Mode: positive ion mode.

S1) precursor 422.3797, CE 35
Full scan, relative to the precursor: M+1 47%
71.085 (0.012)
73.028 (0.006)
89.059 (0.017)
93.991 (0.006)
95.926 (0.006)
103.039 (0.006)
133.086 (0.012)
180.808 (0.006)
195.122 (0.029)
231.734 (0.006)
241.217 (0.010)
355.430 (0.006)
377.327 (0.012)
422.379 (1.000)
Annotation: Fragments with one fitting formula: 103.039 C4H7O3+, 89.059 C4H9O2+, 73.028 C3H5O2+, 71.085 C5H11+. Commonly read as 89.059 (polyethylene glycol unit), though other structures fit. RT 8.0 min.

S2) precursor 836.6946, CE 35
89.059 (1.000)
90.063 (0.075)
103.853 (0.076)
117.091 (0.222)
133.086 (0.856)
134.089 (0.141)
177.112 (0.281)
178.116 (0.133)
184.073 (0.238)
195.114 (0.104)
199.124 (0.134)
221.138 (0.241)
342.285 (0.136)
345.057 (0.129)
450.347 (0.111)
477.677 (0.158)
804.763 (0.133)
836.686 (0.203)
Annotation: Best ion formula, uncertain: C50H94NO8+. The spectrum may be mixed. RT 7.8 min.
Peak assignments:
m/z 836.686 precursor
m/z 450.347 C31H46O2+•
m/z 184.073 C9H12O4+•
m/z 117.091 C6H13O2+

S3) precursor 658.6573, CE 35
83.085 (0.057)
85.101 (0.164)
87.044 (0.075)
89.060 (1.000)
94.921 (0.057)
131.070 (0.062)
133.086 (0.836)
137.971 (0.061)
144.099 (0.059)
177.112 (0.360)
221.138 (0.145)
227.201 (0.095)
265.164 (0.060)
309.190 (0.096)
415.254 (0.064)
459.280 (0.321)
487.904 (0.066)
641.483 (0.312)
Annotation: Fragments with one fitting formula: 131.070 C6H11O3+, 89.060 C4H9O2+, 87.044 C4H7O2+, 85.101 C6H13+, 83.085 C6H11+. Commonly read as 89.060 (polyethylene glycol unit), though other structures fit. The spectrum may be mixed. RT 7.9 min.

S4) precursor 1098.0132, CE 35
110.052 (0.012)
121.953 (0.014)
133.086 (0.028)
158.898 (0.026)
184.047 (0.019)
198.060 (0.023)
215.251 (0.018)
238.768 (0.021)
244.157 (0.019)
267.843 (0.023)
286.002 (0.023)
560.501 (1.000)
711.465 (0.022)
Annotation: Composition C68H134N2NaO6+; not identified further. Another ion of the same compound would help confirm this. Some main peaks are unassigned, so the spectrum may be mixed. The spectrum may be mixed. RT 7.8 min.

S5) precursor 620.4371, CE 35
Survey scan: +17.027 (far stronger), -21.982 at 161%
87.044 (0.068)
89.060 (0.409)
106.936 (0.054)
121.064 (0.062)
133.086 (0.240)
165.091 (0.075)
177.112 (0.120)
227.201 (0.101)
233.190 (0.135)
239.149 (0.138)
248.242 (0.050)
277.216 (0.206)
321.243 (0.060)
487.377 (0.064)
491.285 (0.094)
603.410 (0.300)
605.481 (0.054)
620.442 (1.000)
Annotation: Mass differences fit NH3 to 603.410. Fragments with one fitting formula: 121.064 C8H9O+, 89.060 C4H9O2+, 87.044 C4H7O2+. Commonly read as 89.060 (polyethylene glycol unit), though other structures fit. RT 7.9 min.

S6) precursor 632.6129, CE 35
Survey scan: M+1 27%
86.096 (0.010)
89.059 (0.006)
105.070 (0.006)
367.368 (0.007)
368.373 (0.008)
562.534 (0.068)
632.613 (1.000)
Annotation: Fragments with one fitting formula: 105.070 C8H9+, 89.059 C4H9O2+, 86.096 C5H12N+. Commonly read as 86.096 (leucine or isoleucine immonium), though other structures fit. Ranked ion formulas (unconfirmed): C45H78N+ (64% of fragment height). RT 8.0 min.

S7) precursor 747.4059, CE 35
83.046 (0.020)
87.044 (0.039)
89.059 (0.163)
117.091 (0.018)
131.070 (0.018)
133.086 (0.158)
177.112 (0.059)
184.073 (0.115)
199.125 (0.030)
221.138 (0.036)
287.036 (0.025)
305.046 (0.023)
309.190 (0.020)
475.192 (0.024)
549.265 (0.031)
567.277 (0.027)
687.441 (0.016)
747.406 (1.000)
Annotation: Fragments with one fitting formula: 131.070 C6H11O3+, 117.091 C6H13O2+, 89.059 C4H9O2+, 87.044 C4H7O2+. Commonly read as 89.059 (polyethylene glycol unit), though other structures fit. The spectrum may be mixed. RT 7.9 min.

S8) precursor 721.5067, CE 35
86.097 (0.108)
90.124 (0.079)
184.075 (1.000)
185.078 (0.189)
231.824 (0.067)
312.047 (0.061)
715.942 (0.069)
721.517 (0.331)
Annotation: Best ion formula, uncertain: C44H70N2O4P+. Another ion of the same compound would help confirm this. RT 8.0 min.
Peak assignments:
m/z 184.075 C12H10NO+
m/z 86.097 C5H12N+

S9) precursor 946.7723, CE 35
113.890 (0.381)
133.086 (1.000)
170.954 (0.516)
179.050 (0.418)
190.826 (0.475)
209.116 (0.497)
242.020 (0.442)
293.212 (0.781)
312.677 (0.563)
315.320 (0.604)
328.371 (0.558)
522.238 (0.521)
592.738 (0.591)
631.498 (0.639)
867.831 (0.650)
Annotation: Best ion formula, uncertain: C57H104NO9+. This scan alone may not settle the call. RT 8.0 min.

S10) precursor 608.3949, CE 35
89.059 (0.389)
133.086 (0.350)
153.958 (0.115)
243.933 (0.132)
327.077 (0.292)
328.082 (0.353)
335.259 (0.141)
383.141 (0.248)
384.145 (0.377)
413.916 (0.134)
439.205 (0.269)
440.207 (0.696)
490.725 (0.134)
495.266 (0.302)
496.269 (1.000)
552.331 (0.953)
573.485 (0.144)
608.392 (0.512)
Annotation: Best ion formula, uncertain: C38H56O4P+. What was isolated is the M+1 isotope of that ion. The spectrum may be mixed. RT 7.9 min.

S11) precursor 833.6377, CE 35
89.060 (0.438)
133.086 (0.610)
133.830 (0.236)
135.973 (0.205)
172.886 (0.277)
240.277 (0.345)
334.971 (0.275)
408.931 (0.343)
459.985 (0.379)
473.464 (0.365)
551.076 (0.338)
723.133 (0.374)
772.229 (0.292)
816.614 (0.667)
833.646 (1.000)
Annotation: Best ion formula, uncertain: C42H90NO14+. What was isolated is the M+1 isotope of that ion. RT 7.8 min.

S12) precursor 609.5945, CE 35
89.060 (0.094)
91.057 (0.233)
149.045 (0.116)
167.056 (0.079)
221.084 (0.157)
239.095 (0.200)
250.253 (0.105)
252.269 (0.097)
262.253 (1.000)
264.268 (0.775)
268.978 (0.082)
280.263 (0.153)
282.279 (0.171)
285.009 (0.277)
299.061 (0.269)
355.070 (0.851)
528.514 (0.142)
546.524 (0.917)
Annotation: Tentatively the lipid Cer 38:2;O2 (C38H73NO3, [M+NH4]+). RT 7.8 min.
Peak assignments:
m/z 546.524 C36H68NO2+ loss of C2H9NO
m/z 528.514 C36H66NO+ loss of C2H11NO2
m/z 282.279 C18H36NO+
m/z 280.263 C18H34NO+
m/z 264.268 C18H34N+
m/z 262.253 C18H32N+
m/z 252.269 C17H34N+
m/z 250.253 C17H32N+

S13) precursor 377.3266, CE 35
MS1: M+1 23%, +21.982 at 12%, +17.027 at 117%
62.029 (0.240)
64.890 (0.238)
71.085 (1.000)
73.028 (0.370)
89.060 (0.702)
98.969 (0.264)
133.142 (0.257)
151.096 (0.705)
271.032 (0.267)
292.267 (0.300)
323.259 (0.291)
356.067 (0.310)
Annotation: Best ion formula, uncertain: C21H45O5+. RT 8.0 min.
Peak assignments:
m/z 151.096 C6H15O4+
m/z 73.028 C3H5O2+
m/z 71.085 C5H11+
Possible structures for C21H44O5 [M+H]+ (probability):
2-[2-[2-(2-tridecoxyethoxy)ethoxy]ethoxy]ethanol, CCCCCCCCCCCCCOCCOCCOCCOCCO 13%
3-(2-methoxy-3-tetradecoxypropoxy)propane-1,2-diol, CCCCCCCCCCCCCCOCC(COCC(O)CO)OC 5%
2-[2-(2-hydroxyethoxy)ethoxy]-1-pentadecoxyethanol, CCCCCCCCCCCCCCCOC(O)COCCOCCO 4%
2-[2-[2-(2-tridecan-6-yloxyethoxy)ethoxy]ethoxy]ethanol, CCCCCCCC(CCCCC)OCCOCCOCCOCCO 4%
2-[2-[2-[2-(11-methyldodecoxy)ethoxy]ethoxy]ethoxy]ethanol, CC(C)CCCCCCCCCCOCCOCCOCCOCCO 4%
something else 70%

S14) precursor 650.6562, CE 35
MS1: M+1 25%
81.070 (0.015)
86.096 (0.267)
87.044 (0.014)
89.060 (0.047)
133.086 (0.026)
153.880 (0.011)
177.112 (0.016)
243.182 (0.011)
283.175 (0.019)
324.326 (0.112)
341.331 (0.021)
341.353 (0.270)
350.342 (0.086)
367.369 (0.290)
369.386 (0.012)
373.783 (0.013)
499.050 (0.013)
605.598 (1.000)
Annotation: Mass differences fit C2H7N to 605.598. Ranked ion formulas (unconfirmed): C41H84N3O2+ (75% of fragment height). Assuming C41H84N3O2+: assigned ions: 605.598 C39H77N2O2+, 367.369 C23H47N2O+, 350.342 C23H44NO+, 341.353 C21H45N2O+, 324.326 C21H42NO+, 86.096 C5H12N+. RT 7.8 min.

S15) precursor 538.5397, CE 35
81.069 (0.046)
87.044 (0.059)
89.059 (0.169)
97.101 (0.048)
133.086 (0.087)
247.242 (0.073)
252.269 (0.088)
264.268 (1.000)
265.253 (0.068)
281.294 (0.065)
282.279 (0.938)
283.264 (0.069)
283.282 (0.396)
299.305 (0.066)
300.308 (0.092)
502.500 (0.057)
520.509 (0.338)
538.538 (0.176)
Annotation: [M+H]+ of C34H68N2O2; a weak lead is N-[2-(hexadecanoylamino)ethyl]hexadecanamide, CCCCCCCCCCCCCCCC(=O)NCCNC(=O)CCCCCCCCCCCCCCC or something close to it. What was isolated is the M+1 isotope of that ion. The spectrum may be mixed. RT 8.0 min.

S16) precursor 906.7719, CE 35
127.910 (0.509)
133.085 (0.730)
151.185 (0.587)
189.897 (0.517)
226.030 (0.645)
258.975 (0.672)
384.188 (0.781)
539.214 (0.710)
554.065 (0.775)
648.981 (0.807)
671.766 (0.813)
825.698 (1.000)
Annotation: Best ion formula, uncertain: C55H104NO8+. This scan alone may not settle the call. RT 7.8 min.

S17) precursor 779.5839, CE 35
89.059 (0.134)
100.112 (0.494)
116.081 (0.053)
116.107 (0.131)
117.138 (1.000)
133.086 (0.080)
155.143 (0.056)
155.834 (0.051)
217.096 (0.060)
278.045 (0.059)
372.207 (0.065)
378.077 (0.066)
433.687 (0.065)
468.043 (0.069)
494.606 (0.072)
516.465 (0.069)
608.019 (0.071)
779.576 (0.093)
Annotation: Fragments with one fitting formula: 155.143 C10H19O+, 117.138 C6H17N2+, 116.107 C6H14NO+, 116.081 C4H10N3O+, 100.112 C6H14N+, 89.059 C4H9O2+. RT 8.0 min.

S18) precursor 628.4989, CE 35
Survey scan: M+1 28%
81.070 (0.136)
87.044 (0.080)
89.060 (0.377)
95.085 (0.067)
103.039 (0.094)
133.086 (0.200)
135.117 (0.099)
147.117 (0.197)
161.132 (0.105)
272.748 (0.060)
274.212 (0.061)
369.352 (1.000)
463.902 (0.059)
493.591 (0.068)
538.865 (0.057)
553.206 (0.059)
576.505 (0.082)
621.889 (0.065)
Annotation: Best ion formula, uncertain: C32H70NO10+. This scan alone may not settle the call. RT 7.8 min.
Peak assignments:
m/z 161.132 C12H17+
m/z 147.117 C11H15+
m/z 135.117 C10H15+
m/z 103.039 C4H7O3+
m/z 95.085 C7H11+
m/z 89.060 C4H9O2+
m/z 87.044 C4H7O2+
m/z 81.070 C6H9+
Possible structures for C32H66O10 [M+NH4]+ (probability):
CCCCCCCCCCCCCCOCCOCCOCCOCCOCCOCCOCCOCCOCCO 27%
something else 73%

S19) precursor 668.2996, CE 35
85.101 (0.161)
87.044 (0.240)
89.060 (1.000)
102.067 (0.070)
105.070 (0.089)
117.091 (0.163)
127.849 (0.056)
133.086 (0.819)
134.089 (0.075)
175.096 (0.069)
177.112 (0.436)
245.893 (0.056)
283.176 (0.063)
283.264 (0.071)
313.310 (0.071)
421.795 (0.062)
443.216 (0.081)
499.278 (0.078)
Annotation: Fragments with one fitting formula: 117.091 C6H13O2+, 105.070 C8H9+, 89.060 C4H9O2+, 87.044 C4H7O2+, 85.101 C6H13+. Commonly read as 89.060 (polyethylene glycol unit), though other structures fit. The spectrum may be mixed. RT 7.9 min.

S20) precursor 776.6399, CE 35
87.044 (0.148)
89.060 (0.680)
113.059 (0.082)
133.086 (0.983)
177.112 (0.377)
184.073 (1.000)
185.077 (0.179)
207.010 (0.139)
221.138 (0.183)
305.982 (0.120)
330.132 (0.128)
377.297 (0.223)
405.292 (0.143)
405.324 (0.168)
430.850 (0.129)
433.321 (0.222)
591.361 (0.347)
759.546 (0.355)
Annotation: Fragments with one fitting formula: 89.060 C4H9O2+, 87.044 C4H7O2+. Commonly read as 89.060 (polyethylene glycol unit), though other structures fit. RT 7.8 min.

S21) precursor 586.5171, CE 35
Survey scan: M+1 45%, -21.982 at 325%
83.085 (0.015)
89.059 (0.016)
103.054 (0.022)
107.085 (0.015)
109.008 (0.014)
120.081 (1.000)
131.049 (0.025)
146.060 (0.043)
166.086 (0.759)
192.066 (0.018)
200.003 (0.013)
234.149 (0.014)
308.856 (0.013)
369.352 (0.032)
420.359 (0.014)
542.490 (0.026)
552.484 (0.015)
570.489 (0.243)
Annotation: Tentatively the lipid Cer 36:2;O2 (C36H69NO3, [M+Na]+). Another ion of the same compound would help confirm this. RT 7.9 min.
Peak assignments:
m/z 166.086 C9H12NO2+
m/z 120.081 C8H10N+

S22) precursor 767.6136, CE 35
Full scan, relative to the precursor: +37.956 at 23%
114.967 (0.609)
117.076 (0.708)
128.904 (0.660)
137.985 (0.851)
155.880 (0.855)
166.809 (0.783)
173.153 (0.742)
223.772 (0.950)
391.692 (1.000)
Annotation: Best ion formula, uncertain: C44H83N2O8+. Another ion of the same compound would help confirm this. RT 8.0 min.

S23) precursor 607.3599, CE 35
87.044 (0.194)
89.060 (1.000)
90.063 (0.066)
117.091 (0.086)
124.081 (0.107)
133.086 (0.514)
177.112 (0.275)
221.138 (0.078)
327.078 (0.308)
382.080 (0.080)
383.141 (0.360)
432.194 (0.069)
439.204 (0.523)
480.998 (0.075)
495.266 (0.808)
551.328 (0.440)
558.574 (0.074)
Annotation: Fragments with one fitting formula: 117.091 C6H13O2+, 89.060 C4H9O2+, 87.044 C4H7O2+. Commonly read as 89.060 (polyethylene glycol unit), though other structures fit. RT 8.0 min.

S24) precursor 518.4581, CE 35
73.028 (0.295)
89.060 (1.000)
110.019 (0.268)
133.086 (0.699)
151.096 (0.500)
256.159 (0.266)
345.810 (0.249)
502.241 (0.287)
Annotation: Fragments with one fitting formula: 151.096 C6H15O4+, 89.060 C4H9O2+, 73.028 C3H5O2+. Commonly read as 89.060 (polyethylene glycol unit), though other structures fit. RT 7.8 min.

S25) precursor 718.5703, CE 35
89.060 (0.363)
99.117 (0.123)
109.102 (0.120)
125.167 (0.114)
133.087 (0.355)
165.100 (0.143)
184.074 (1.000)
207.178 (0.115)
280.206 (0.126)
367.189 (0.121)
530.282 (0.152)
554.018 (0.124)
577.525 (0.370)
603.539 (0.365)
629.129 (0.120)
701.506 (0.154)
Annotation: Fragments with one fitting formula: 109.102 C8H13+, 99.117 C7H15+, 89.060 C4H9O2+. Commonly read as 89.060 (polyethylene glycol unit), though other structures fit. RT 7.9 min.

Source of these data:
Source: Homo sapiens
Mass spectrometer: Obitrap ID-X Tribrid
Sample: time: 834 days post-mortem; decomposition stage: Skeletonised; clinical group: deceased body donor; method: reversed-phase C18, positive ESI, lipidomics; material: tibial bone
Data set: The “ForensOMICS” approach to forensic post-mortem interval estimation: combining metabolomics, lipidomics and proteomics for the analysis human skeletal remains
